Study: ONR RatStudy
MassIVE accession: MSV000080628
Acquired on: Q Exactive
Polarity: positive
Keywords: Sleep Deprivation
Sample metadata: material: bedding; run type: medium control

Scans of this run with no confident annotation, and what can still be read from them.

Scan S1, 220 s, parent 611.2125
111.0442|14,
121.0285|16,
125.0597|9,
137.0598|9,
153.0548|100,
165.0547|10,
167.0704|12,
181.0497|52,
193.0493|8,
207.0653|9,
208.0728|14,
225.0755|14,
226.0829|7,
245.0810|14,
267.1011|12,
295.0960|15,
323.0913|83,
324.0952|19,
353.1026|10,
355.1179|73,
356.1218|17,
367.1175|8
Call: Ion C32H35O12+, likely [M+H]+ of C32H34O12; structure open. Estimated probability 0.83.
Chance of each structure for C32H34O12 [M+H]+: COc1cc(C(=O)C(CO)Oc2c(OC)cc(C3Oc4c(OC)cc(C=CC=O)cc4C3CO)cc2OC)cc(OC)c1O (in silico) 12%; something else 88%
Annotated peaks: 367.1175 = C21H19O6+; 355.1179 = C20H19O6+; 353.1026 = C20H17O6+; 323.0913 = C19H15O5+; 295.0960 = C18H15O4+; 267.1011 = C17H15O3+; 245.0810 = C14H13O4+; 225.0755 = C11H13O5+; 208.0728 = C11H12O4+•; 207.0653 = C11H11O4+; 193.0493 = C10H9O4+; 181.0497 = C9H9O4+; 167.0704 = C9H11O3+; 165.0547 = C9H9O3+; 153.0548 = C8H9O3+; 137.0598 = C8H9O2+; 125.0597 = C7H9O2+; 121.0285 = C7H5O2+; 111.0442 = C6H7O2+

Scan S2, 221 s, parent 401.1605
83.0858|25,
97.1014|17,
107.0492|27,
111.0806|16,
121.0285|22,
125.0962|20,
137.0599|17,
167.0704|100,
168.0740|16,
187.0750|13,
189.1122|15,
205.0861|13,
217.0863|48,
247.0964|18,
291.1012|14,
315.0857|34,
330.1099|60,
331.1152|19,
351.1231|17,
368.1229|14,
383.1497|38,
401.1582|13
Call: Likely syringaresinol, COc1cc(C2OCC3C(c4cc(OC)c(O)c(OC)c4)OCC23)cc(OC)c1O (C22H26O8, [M+H-H2O]+). Estimated probability 0.86.
Chance of each structure for C22H26O8 [M+H-H2O]+: syringaresinol, COc1cc(C2OCC3C(c4cc(OC)c(O)c(OC)c4)OCC23)cc(OC)c1O 86%; something else 14%
Annotated peaks: 401.1582 = C22H25O7+ precursor; 383.1497 = C22H23O6+ loss of H2O; 351.1231 = C21H19O5+ loss of CH6O2; 330.1099 = C18H18O6+•; 315.0857 = C17H15O6+ loss of C5H10O; 291.1012 = C19H15O3+ loss of C3H10O4; 247.0964 = C14H15O4+ loss of C8H10O3; 217.0863 = C13H13O3+ loss of C9H12O4; 205.0861 = C12H13O3+ loss of C10H12O4; 189.1122 = C9H17O4+; 187.0750 = C12H11O2+; 167.0704 = C9H11O3+; 137.0599 = C8H9O2+; 125.0962 = C8H13O+; 121.0285 = C7H5O2+; 111.0806 = C7H11O+; 107.0492 = C7H7O+; 97.1014 = C7H13+; 83.0858 = C6H11+

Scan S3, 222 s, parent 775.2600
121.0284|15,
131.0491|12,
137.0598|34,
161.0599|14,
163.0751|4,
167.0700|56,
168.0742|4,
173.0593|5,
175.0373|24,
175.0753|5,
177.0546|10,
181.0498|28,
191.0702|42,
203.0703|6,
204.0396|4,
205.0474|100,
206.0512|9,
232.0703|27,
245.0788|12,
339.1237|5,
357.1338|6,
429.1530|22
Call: Likely COc1cc(C(O)C(CO)Oc2c(OC)cc(C3OCC(C(O)c4cc(OC)c(O)c(OC)c4)C3COC(=O)c3ccc(O)cc3)cc2OC)ccc1O (C39H44O15, [M+Na]+). Estimated probability 0.71.
Chance of each structure for C39H44O15 [M+Na]+: COc1cc(C(O)C(CO)Oc2c(OC)cc(C3OCC(C(O)c4cc(OC)c(O)c(OC)c4)C3COC(=O)c3ccc(O)cc3)cc2OC)ccc1O 71%; something else 29%
Annotated peaks: 357.1338 = C20H21O6+; 339.1237 = C20H19O5+; 245.0788 = C12H14NaO4+; 232.0703 = C11H13NaO4+•; 205.0474 = C9H10NaO4+; 203.0703 = C12H11O3+; 191.0702 = C11H11O3+; 181.0498 = C9H9O4+; 177.0546 = C10H9O3+; 175.0753 = C11H11O2+; 175.0373 = C8H8NaO3+; 173.0593 = C11H9O2+; 167.0700 = C9H11O3+; 163.0751 = C10H11O2+; 161.0599 = C10H9O2+; 137.0598 = C8H9O2+; 131.0491 = C9H7O+; 121.0284 = C7H5O2+

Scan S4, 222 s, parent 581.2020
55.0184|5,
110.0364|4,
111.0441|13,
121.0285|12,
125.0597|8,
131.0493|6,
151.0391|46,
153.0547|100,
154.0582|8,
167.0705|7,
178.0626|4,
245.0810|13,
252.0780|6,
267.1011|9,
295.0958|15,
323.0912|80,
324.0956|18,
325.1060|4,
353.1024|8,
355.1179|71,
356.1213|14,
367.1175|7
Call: Ion formula probably C31H33O11+. Estimated probability 0.79.
Annotated peaks: 367.1175 = C21H19O6+; 355.1179 = C20H19O6+; 353.1024 = C20H17O6+; 325.1060 = C19H17O5+; 323.0912 = C19H15O5+; 295.0958 = C18H15O4+; 267.1011 = C17H15O3+; 245.0810 = C14H13O4+; 167.0705 = C9H11O3+; 153.0547 = C8H9O3+; 151.0391 = C8H7O3+; 131.0493 = C9H7O+; 125.0597 = C7H9O2+; 121.0285 = C7H5O2+; 111.0441 = C6H7O2+; 55.0184 = C3H3O+

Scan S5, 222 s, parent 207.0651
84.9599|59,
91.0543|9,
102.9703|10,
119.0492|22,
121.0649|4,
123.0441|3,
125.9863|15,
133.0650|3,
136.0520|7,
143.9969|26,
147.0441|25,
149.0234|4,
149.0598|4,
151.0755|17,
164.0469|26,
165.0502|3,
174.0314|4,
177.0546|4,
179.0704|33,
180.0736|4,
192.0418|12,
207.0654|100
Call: Ion formula probably C11H11O4+. Estimated probability 0.71.
Annotated peaks: 207.0654 = C11H11O4+ precursor; 192.0418 = C10H8O4+•; 179.0704 = C10H11O3+ loss of CO; 177.0546 = C10H9O3+ loss of CH2O; 164.0469 = C9H8O3+•; 151.0755 = C9H11O2+ loss of C2O2; 149.0598 = C9H9O2+ loss of C2H2O2; 149.0234 = C8H5O3+ loss of C3H6O; 147.0441 = C9H7O2+ loss of C2H4O2; 136.0520 = C8H8O2+•; 133.0650 = C9H9O+ loss of C2H2O3; 123.0441 = C7H7O2+ loss of C4H4O2; 121.0649 = C8H9O+ loss of C3H2O3; 119.0492 = C8H7O+ loss of C3H4O3; 91.0543 = C7H7+ loss of C4H4O4

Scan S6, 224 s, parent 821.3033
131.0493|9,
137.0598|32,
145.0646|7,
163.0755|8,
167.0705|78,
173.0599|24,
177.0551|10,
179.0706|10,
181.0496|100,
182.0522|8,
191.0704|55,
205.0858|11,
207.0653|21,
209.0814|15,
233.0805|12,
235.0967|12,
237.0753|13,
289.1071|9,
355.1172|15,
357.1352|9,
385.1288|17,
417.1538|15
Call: Ion formula probably C43H49O16+. Estimated probability 0.78.
Annotated peaks: 417.1538 = C22H25O8+; 385.1288 = C21H21O7+; 357.1352 = C20H21O6+; 355.1172 = C20H19O6+; 289.1071 = C16H17O5+; 237.0753 = C12H13O5+; 235.0967 = C13H15O4+; 233.0805 = C13H13O4+; 209.0814 = C11H13O4+; 207.0653 = C11H11O4+; 205.0858 = C12H13O3+; 191.0704 = C11H11O3+; 181.0496 = C9H9O4+; 179.0706 = C10H11O3+; 177.0551 = C10H9O3+; 173.0599 = C11H9O2+; 167.0705 = C9H11O3+; 163.0755 = C10H11O2+; 145.0646 = C10H9O+; 137.0598 = C8H9O2+; 131.0493 = C9H7O+

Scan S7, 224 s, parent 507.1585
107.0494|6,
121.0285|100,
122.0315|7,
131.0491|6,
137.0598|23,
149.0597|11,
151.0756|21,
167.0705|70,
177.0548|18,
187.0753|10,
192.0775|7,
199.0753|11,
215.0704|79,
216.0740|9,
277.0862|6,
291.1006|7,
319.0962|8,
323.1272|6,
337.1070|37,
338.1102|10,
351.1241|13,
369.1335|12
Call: Likely calcium adduct ion: CaC17H31N4O11+. Estimated probability 0.56.

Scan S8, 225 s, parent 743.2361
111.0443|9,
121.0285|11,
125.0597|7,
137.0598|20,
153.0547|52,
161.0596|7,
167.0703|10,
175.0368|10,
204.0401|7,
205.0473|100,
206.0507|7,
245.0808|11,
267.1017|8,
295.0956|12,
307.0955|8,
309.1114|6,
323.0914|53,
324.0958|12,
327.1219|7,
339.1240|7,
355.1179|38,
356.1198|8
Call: Tentative formulas, best first: C31H44NaO19+ (97% of fragment height); C26H48O22P+ (100% of fragment height). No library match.

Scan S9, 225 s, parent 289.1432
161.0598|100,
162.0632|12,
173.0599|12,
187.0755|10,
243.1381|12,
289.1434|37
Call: [M+H]+ of C17H20O4; best candidate, uncertain: CC1(C(=O)O)CCCC2(C)c3ccc(O)cc3C(=O)CC12. Class: Prenol lipids. Estimated probability 0.66.
Chance of each structure for C17H20O4 [M+H]+: CC1(C(=O)O)CCCC2(C)c3ccc(O)cc3C(=O)CC12 66%; CC1(C(=O)O)CCCC2(C)c3cc(O)ccc3C(=O)CC12 (in silico) 3%; something else 31%
Annotated peaks: 289.1434 = C17H21O4+ precursor; 243.1381 = C16H19O2+ loss of CH2O2; 187.0755 = C12H11O2+ loss of C5H10O2; 173.0599 = C11H9O2+ loss of C6H12O2; 161.0598 = C10H9O2+ loss of C7H12O2

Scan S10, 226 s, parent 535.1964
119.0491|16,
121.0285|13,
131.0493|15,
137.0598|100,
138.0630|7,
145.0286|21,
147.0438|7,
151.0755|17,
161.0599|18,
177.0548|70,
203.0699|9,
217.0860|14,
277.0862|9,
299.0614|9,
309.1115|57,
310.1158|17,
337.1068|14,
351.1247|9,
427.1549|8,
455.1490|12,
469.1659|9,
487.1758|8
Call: Ion C30H31O9+, likely [M+H]+ of C30H30O9; structure open. Estimated probability 0.81.
Chance of each structure for C30H30O9 [M+H]+: COC(=O)C=Cc1ccc(OC(CO)C(Oc2ccc(C=CC(=O)OC)cc2)c2ccc(O)c(OC)c2)cc1 17%; something else 83%
Annotated peaks: 487.1758 = C29H27O7+ loss of CH4O2; 469.1659 = C29H25O6+ loss of CH6O3; 455.1490 = C28H23O6+ loss of C2H8O3; 427.1549 = C27H23O5+ loss of C3H8O4; 351.1247 = C21H19O5+ loss of C9H12O4; 337.1068 = C20H17O5+ loss of C10H14O4; 309.1115 = C19H17O4+; 277.0862 = C18H13O3+; 217.0860 = C13H13O3+; 203.0699 = C12H11O3+; 177.0548 = C10H9O3+; 161.0599 = C10H9O2+; 151.0755 = C9H11O2+; 147.0438 = C9H7O2+; 145.0286 = C9H5O2+; 137.0598 = C8H9O2+; 131.0493 = C9H7O+; 121.0285 = C7H5O2+; 119.0491 = C8H7O+

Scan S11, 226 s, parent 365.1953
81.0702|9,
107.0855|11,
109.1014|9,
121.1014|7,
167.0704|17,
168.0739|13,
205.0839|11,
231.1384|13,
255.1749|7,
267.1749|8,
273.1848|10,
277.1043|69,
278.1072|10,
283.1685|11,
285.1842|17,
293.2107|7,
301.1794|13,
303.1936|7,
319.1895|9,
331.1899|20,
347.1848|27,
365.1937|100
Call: Ion C20H29O6+, likely [M+H]+ of C20H28O6; structure open. This scan alone may not settle the call. Estimated probability 0.72.
Annotated peaks: 365.1937 = C20H29O6+ precursor; 347.1848 = C20H27O5+ loss of H2O; 319.1895 = C19H27O4+ loss of CH2O2; 303.1936 = C19H27O3+ loss of CH2O3; 301.1794 = C19H25O3+ loss of CH2O2 + H2O; 293.2107 = C18H29O3+ loss of C2O3; 285.1842 = C19H25O2+ loss of CH4O4; 283.1685 = C19H23O2+ loss of CH6O4; 273.1848 = C18H25O2+ loss of C2H4O4; 267.1749 = C19H23O+ loss of CH6O5; 255.1749 = C18H23O+ loss of C2H6O5; 231.1384 = C15H19O2+ loss of C5H10O4; 167.0704 = C9H11O3+ loss of C11H18O3; 121.1014 = C9H13+; 109.1014 = C8H13+; 107.0855 = C8H11+; 81.0702 = C6H9+

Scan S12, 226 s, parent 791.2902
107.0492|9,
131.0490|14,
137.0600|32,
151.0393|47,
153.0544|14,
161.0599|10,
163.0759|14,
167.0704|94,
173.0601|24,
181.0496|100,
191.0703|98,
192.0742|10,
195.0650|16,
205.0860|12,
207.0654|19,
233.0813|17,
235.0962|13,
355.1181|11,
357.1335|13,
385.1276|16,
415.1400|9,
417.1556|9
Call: Ion formula probably C42H47O15+. Estimated probability 0.83.
Annotated peaks: 417.1556 = C22H25O8+; 415.1400 = C22H23O8+; 385.1276 = C21H21O7+; 357.1335 = C20H21O6+; 355.1181 = C20H19O6+; 235.0962 = C13H15O4+; 233.0813 = C13H13O4+; 207.0654 = C11H11O4+; 205.0860 = C12H13O3+; 195.0650 = C10H11O4+; 191.0703 = C11H11O3+; 181.0496 = C9H9O4+; 173.0601 = C11H9O2+; 167.0704 = C9H11O3+; 163.0759 = C10H11O2+; 161.0599 = C10H9O2+; 153.0544 = C8H9O3+; 151.0393 = C8H7O3+; 137.0600 = C8H9O2+; 131.0490 = C9H7O+; 107.0492 = C7H7O+

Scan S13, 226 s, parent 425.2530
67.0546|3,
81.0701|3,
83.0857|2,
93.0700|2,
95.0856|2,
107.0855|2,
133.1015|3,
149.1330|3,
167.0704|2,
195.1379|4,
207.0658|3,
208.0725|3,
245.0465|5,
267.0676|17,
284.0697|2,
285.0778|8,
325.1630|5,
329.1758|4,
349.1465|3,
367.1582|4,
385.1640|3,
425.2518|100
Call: Small ions: 149.1330 C11H17+, 133.1015 C10H13+, 107.0855 C8H11+, 95.0856 C7H11+, 93.0700 C7H9+, 83.0857 C6H11+, 81.0701 C6H9+, 67.0546 C5H7+. No confident formula. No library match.

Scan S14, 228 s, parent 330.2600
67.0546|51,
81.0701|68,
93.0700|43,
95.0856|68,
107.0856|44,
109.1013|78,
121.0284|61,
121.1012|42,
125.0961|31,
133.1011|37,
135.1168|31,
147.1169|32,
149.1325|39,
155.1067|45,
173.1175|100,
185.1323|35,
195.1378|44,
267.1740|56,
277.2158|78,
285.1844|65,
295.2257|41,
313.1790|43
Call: Small ions: 121.1012 C9H13+, 109.1013 C8H13+, 107.0856 C8H11+, 95.0856 C7H11+, 93.0700 C7H9+, 81.0701 C6H9+, 67.0546 C5H7+. No confident formula. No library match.

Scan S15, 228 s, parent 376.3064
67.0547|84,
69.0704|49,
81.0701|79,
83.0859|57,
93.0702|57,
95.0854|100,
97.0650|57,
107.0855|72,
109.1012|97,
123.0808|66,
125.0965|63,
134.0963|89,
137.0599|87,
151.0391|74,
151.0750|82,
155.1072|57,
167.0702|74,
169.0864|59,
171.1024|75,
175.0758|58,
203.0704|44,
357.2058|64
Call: Ion formula probably C20H42NO5+. This spectrum alone may not be enough to confirm it. Estimated probability 0.50.
Annotated peaks: 171.1024 = C9H15O3+; 169.0864 = C9H13O3+; 167.0702 = C9H11O3+; 155.1072 = C9H15O2+; 151.0750 = C9H11O2+; 137.0599 = C8H9O2+; 125.0965 = C8H13O+; 123.0808 = C8H11O+; 109.1012 = C8H13+; 107.0855 = C8H11+; 97.0650 = C6H9O+; 95.0854 = C7H11+; 93.0702 = C7H9+; 83.0859 = C6H11+; 81.0701 = C6H9+; 69.0704 = C5H9+; 67.0547 = C5H7+
